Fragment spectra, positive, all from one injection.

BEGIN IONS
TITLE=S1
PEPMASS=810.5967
75.094 11
88.965 12
124.999 8 C2H6O4P+
146.983 11 C4H4O4P+
184.072 100
185.079 11 C9H13O4+
207.998 9
222.885 8
264.268 13 C18H34N+
270.958 8
273.970 13
280.950 9
307.282 10
313.161 8
363.804 13
366.139 8
367.144 13
371.193 8
437.188 9
438.194 11
463.115 9
467.235 10
470.321 9 C22H49NO7P+
527.190 8
535.401 9
549.126 8
594.174 8
624.681 8
625.521 9 C41H69O4+ (C5H16NO4P lost)
682.989 11
694.523 8
696.830 11
750.565 8
755.038 10
772.972 14
810.601 18 C46H85NO8P+ (precursor)
END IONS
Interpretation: Likely the lipid PC 38:4 (C46H84NO8P, [M+H]+). (p = 0.74). tR 7.0 min.

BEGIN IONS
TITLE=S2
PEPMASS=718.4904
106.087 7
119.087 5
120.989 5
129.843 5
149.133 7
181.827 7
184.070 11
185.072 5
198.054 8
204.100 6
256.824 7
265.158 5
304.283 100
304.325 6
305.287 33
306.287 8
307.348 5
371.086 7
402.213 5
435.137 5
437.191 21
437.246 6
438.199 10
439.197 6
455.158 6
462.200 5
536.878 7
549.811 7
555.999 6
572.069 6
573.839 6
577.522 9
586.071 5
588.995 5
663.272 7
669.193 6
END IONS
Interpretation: By mass alone: 149.133 C11H17+, 106.087 C4H12NO2+. tR 6.0 min.

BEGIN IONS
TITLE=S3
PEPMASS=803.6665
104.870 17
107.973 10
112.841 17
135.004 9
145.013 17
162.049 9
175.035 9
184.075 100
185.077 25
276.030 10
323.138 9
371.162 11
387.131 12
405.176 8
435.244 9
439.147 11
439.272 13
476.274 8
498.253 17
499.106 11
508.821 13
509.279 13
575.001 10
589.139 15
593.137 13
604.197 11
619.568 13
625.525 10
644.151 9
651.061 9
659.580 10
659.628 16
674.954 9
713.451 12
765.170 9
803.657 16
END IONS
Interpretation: Best ion formula, uncertain: C45H92N2O7P+. A better scan would help confirm this. tR 6.6 min.

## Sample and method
Species named by the depositors: Homo sapiens
MS platform: maXis
Preparation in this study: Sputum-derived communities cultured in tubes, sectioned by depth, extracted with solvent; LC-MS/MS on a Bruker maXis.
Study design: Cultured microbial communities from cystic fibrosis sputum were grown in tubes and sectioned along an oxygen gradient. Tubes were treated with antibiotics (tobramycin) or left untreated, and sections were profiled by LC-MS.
Material: sputum culture section
Treatment: tobramycin
Data set: 3D WinCF Tubes
Tags: cystic fibrosis
